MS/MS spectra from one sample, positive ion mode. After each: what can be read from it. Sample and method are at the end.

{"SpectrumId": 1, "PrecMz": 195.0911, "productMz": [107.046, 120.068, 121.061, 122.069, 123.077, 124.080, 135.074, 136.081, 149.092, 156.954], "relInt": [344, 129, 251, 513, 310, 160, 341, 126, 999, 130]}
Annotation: No confident formula. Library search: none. It comes off at 2.8 min.

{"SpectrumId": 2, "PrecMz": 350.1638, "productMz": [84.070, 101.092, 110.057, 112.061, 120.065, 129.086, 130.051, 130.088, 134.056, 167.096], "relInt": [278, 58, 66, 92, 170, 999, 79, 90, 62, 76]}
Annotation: Fragments with one fitting formula: 130.051 C5H8NO3+, 120.065 C4H10NO3+. No confident formula. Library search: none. It comes off at 2.8 min.

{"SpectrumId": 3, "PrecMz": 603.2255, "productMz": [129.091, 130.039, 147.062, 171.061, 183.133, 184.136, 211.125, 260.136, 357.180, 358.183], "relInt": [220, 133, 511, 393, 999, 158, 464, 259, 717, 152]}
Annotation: No confident formula. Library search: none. It comes off at 2.8 min.

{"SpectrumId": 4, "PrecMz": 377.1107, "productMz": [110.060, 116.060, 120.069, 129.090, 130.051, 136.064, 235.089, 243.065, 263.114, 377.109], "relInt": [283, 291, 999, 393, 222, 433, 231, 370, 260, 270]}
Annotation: No confident formula. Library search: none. It comes off at 2.9 min.

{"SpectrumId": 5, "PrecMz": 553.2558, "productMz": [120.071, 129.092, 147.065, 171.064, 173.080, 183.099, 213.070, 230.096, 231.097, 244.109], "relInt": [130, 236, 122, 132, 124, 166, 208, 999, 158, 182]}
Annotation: Fragments with one fitting formula: 129.092 C7H13O2+. No confident formula. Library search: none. It comes off at 3.1 min.

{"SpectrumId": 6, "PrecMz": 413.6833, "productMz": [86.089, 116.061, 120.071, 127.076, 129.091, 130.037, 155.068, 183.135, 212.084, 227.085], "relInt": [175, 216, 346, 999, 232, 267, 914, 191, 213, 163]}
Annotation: Fragments with one fitting formula: 129.091 C7H13O2+, 127.076 C7H11O2+. No confident formula. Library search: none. It comes off at 3.2 min.

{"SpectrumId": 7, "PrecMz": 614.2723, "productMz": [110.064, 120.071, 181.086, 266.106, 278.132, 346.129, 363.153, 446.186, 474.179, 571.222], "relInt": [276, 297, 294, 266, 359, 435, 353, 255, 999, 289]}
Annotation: No confident formula. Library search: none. It comes off at 3.5 min.

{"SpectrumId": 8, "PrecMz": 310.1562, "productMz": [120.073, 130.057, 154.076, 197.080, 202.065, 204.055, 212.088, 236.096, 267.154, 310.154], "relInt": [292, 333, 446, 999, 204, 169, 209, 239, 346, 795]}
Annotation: No confident formula. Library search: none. It comes off at 3.6 min.

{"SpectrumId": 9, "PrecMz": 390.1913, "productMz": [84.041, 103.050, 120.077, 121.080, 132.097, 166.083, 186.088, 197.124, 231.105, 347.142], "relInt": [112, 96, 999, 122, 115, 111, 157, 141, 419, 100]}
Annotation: Best ion formula, uncertain: C21H28NO6+. It comes off at 3.9 min.

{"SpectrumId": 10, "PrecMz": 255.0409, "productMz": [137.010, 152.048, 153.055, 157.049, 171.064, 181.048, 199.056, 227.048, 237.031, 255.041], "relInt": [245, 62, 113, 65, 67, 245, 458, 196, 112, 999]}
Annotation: Fragments with one fitting formula: 153.055 C8H9O3+. No confident formula. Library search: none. It comes off at 3.9 min.

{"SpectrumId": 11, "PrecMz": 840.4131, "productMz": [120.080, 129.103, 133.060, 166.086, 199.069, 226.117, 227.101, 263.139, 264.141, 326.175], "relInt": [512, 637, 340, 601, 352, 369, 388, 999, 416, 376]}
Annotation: Fragments with one fitting formula: 129.103 C6H13N2O+, 120.080 C8H10N+. Commonly read as 120.080 (phenylalanine immonium), though other structures fit. No confident formula. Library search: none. It comes off at 4.0 min.

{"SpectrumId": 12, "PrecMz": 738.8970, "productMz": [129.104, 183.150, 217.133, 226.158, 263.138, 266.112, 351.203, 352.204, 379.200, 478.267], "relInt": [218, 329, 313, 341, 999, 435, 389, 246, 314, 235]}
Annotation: No confident formula. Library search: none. It comes off at 4.0 min.

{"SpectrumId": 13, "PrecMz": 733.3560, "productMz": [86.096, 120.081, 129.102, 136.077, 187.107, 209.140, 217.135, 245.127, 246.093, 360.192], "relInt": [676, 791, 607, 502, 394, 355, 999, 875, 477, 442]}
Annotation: Fragments with one fitting formula: 129.102 C6H13N2O+, 120.081 C8H10N+, 86.096 C5H12N+. Commonly read as 120.081 (phenylalanine immonium), 86.096 (leucine or isoleucine immonium), though other structures fit. No confident formula. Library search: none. It comes off at 4.1 min.

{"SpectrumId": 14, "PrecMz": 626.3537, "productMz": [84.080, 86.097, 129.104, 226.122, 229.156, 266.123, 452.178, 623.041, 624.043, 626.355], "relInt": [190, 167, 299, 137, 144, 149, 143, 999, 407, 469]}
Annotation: Fragments with one fitting formula: 86.097 C5H12N+, 84.080 C5H10N+. Commonly read as 86.097 (leucine or isoleucine immonium), 84.080 (lysine or pipecolate immonium), though other structures fit. No confident formula. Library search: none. It comes off at 4.2 min.

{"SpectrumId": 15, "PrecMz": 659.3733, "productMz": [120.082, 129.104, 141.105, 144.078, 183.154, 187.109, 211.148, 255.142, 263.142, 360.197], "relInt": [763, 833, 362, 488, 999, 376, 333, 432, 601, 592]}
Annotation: No confident formula. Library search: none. It comes off at 4.2 min.

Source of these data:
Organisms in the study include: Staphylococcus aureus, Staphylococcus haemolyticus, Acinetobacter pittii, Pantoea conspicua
Mass spectrometer: maXis
Study design: Bacterial isolates from the International Space Station were extracted with 50% methanol and profiled by C18 LC-MS/MS in positive mode. The study pairs metabolomic data with metagenomes of each isolate. Runs include isolate samples, solvent and resuspension buffer blanks.
This injection: method: C18 reversed phase, positive mode, maXis Impact; extract: 50% methanol; material: bacterial isolate extract
Dataset: Metabolome vs Metagenome Project
